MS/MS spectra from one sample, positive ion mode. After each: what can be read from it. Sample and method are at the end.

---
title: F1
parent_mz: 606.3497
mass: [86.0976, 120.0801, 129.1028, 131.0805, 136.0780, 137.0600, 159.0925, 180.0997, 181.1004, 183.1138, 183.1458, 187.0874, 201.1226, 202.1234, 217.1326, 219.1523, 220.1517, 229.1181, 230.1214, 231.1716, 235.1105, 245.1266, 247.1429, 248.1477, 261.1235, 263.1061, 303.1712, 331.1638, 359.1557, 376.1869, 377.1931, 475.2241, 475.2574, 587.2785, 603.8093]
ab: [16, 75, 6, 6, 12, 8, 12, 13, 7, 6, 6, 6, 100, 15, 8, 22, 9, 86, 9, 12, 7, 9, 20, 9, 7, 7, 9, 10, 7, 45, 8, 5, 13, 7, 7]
assignment: [null, "C8H10N+", "C6H13N2O+", null, null, "C8H9O2+", "C10H11N2+", null, "C14H13+", "C9H15N2O2+", null, "C11H11N2O+", "C9H17N2O3+", null, null, null, null, "C10H17N2O4+", null, null, null, null, "C12H17N5O+•", null, "C14H17N2O3+", "C18H15O2+", "C17H23N2O3+", null, "C14H23N4O7+", "C19H26N3O5+", null, null, null, null, null]
-> C30H48N5O8+; most likely C30H47N5O8 as [M+H]+. No structure assigned. Retention time: 4.5 min.

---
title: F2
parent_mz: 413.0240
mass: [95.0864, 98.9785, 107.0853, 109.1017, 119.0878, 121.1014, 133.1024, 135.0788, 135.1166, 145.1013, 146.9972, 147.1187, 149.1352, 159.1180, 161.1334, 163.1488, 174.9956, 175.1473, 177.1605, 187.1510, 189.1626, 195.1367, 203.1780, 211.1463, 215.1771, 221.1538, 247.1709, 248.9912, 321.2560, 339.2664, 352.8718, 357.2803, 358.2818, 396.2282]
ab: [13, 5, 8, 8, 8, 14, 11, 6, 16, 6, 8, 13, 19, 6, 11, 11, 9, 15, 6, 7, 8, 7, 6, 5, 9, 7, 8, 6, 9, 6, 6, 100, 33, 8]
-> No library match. No formula scored well. By mass alone: 163.1488 C12H19+, 145.1013 C11H13+, 135.1166 C10H15+, 121.1014 C9H13+, 109.1017 C8H13+, 107.0853 C8H11+. Retention time: 6.3 min.

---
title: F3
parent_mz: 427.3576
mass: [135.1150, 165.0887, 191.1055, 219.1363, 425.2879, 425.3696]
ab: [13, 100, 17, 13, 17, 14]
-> Ion formula C29H47O2+; adduct and structure open. A better scan would help confirm this. Retention time: 8.4 min.

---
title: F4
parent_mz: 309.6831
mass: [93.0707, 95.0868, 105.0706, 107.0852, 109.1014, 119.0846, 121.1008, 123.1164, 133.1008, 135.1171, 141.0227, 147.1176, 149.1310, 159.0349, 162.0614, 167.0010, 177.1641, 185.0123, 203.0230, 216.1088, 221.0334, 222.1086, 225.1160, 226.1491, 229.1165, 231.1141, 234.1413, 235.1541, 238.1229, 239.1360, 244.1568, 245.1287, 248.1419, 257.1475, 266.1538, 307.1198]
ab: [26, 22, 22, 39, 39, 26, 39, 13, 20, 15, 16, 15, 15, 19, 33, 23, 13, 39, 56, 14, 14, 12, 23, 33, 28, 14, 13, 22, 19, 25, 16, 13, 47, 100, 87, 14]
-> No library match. No formula scored well. By mass alone: 109.1014 C8H13+, 107.0852 C8H11+. Retention time: 6.8 min.

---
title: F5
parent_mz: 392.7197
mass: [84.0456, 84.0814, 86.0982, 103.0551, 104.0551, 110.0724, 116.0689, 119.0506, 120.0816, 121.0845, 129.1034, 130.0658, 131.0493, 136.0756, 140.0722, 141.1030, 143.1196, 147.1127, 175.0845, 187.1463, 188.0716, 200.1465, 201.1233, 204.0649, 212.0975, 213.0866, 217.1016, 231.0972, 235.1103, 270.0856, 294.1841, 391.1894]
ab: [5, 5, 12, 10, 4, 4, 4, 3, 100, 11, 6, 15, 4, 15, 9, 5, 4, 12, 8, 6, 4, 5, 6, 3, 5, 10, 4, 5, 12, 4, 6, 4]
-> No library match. No formula scored well. By mass alone: 147.1127 C6H15N2O2+, 136.0756 C8H10NO+, 130.0658 C9H8N+. Retention time: 3.8 min.

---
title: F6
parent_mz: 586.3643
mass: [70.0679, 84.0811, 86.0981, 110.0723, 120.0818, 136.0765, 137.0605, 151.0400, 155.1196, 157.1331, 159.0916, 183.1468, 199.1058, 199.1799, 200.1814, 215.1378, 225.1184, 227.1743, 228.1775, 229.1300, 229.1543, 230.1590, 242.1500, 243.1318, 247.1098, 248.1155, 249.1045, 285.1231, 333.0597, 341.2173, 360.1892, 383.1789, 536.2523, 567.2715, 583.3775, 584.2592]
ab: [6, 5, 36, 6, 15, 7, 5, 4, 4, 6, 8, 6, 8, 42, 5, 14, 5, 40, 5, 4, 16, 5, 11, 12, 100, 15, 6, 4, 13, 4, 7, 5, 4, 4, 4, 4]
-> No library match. No formula scored well. By mass alone: 159.0916 C10H11N2+, 84.0811 C5H10N+. Retention time: 4.3 min.

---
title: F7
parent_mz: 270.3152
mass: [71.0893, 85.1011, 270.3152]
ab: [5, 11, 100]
assignment: [null, "C6H13+ loss of C12H27N", "C18H40N+ precursor"]
-> Ion formula C18H40N+; adduct and structure open. Likely class: Organonitrogen compounds. Retention time: 7.7 min.

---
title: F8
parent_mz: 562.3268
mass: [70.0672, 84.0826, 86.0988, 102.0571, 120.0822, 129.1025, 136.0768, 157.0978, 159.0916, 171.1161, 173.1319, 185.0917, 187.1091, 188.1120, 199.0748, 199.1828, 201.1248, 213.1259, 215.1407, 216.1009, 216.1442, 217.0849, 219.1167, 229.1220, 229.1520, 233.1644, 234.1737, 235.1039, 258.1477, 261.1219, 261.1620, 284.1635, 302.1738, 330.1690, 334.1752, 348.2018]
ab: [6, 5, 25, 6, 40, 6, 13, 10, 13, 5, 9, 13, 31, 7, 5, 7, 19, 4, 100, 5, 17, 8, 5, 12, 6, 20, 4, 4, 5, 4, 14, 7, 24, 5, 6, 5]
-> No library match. No formula scored well. By mass alone: 173.1319 C13H17+, 159.0916 C10H11N2+, 157.0978 C7H13N2O2+, 129.1025 C6H13N2O+. Retention time: 3.8 min.

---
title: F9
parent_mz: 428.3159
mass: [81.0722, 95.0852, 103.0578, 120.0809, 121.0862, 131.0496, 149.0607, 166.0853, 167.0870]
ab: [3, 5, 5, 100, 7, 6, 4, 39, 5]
assignment: [null, "C7H11+", null, "C8H10N+", null, "C9H7O+", null, null, null]
-> A weak lead: FA 18:2 amide of phenylalanine, C27H41NO3, [M+H]+. Retention time: 8.3 min.

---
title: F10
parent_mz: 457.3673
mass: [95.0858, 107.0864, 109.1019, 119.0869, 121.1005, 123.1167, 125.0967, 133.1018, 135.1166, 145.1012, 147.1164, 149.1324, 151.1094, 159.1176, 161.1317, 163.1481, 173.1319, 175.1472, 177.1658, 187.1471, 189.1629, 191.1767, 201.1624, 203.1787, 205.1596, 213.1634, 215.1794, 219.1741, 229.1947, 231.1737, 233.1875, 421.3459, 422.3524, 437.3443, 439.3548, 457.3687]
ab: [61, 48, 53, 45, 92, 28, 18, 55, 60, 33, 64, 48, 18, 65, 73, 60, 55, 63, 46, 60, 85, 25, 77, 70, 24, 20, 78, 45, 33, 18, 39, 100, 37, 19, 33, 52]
assignment: ["C7H11+", "C8H11+", "C8H13+", null, "C9H13+", "C9H15+", "C8H13O+", "C10H13+", "C10H15+", "C11H13+", "C11H15+", "C11H17+", null, "C12H15+", "C12H17+", "C12H19+", "C13H17+", "C13H19+", null, null, "C14H21+", null, null, "C15H23+", "C14H21O+", "C16H21+", "C16H23+", "C15H23O+", "C17H25+", "C16H23O+", null, "C30H45O+ loss of 2 H2O", null, null, null, "C30H49O3+ precursor"]
-> C30H49O3+; most likely C30H48O3 as [M+H]+. No structure assigned. Retention time: 7.5 min.

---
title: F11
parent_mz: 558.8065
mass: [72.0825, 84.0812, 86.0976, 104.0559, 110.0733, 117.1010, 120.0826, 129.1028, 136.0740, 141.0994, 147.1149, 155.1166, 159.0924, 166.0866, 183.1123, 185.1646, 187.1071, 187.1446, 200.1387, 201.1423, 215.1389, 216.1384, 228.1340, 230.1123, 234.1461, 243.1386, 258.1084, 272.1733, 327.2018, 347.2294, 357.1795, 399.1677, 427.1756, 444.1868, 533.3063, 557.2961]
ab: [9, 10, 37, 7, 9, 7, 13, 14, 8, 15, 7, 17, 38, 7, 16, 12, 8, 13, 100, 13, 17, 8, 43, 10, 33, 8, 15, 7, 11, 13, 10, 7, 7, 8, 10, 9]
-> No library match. No formula scored well. By mass alone: 166.0866 C9H12NO2+, 129.1028 C6H13N2O+, 84.0812 C5H10N+. Retention time: 4.2 min.

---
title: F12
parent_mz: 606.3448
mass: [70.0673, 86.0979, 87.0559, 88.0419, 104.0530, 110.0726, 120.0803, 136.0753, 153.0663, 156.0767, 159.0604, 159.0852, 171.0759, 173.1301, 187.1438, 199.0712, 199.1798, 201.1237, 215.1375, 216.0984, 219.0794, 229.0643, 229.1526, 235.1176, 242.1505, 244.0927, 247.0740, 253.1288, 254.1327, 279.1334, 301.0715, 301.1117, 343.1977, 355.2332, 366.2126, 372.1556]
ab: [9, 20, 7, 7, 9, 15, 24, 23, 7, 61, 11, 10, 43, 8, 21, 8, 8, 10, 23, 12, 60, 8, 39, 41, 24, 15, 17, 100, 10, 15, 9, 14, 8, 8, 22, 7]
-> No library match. No formula scored well. By mass alone: 171.0759 C7H11N2O3+, 156.0767 C6H10N3O2+, 153.0663 C7H9N2O2+, 120.0803 C8H10N+, 87.0559 C3H7N2O+. Retention time: 4.0 min.

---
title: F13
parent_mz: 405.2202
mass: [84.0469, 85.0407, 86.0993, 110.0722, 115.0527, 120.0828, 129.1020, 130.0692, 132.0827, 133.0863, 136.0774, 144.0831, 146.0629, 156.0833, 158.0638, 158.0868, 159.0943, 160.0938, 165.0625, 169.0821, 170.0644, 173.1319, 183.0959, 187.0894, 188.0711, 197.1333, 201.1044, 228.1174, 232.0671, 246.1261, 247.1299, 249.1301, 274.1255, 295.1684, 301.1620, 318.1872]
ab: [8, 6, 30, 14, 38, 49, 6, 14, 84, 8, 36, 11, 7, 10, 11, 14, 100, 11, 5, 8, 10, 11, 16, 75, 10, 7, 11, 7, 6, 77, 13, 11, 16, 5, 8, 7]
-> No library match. No formula scored well. By mass alone: 173.1319 C13H17+, 129.1020 C6H13N2O+. Retention time: 3.9 min.

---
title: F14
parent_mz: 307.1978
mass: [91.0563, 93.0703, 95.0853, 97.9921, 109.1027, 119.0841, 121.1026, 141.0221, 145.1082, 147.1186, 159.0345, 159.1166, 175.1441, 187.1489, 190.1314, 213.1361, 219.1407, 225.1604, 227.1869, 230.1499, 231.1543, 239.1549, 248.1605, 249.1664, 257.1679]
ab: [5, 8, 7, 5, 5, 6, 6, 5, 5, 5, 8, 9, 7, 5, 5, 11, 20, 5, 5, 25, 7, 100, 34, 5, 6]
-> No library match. No formula scored well. By mass alone: 145.1082 C5H13N4O+, 95.0853 C7H11+, 93.0703 C7H9+. Retention time: 7.5 min.

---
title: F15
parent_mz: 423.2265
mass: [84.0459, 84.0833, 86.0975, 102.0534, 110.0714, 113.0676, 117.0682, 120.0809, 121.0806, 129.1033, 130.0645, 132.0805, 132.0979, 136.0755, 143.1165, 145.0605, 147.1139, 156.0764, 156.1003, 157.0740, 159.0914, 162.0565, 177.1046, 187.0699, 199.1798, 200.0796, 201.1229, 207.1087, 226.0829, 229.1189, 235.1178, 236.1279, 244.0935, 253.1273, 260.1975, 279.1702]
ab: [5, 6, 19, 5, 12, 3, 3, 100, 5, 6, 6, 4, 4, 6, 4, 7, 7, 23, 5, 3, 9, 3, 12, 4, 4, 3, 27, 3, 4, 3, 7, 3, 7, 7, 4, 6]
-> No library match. No formula scored well. By mass alone: 159.0914 C10H11N2+, 156.0764 C6H10N3O2+, 145.0605 C5H9N2O3+, 136.0755 C8H10NO+, 130.0645 C9H8N+, 120.0809 C8H10N+, 110.0714 C5H8N3+. Retention time: 3.8 min.

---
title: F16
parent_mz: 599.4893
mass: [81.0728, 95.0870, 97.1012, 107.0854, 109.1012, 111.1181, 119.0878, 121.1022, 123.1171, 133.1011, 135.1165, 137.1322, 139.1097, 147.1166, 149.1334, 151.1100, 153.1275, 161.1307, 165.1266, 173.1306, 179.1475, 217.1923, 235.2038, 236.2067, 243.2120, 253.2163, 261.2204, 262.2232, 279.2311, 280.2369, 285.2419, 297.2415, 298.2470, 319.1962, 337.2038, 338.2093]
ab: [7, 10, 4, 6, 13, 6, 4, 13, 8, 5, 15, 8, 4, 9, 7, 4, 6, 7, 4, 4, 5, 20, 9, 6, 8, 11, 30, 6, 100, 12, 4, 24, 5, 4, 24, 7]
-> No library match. No formula scored well. By mass alone: 153.1275 C10H17O+, 147.1166 C11H15+, 137.1322 C10H17+, 135.1165 C10H15+, 133.1011 C10H13+, 123.1171 C9H15+, 109.1012 C8H13+, 107.0854 C8H11+. Retention time: 8.3 min.

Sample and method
Source: Mus musculus
MS platform: maXis
Preparation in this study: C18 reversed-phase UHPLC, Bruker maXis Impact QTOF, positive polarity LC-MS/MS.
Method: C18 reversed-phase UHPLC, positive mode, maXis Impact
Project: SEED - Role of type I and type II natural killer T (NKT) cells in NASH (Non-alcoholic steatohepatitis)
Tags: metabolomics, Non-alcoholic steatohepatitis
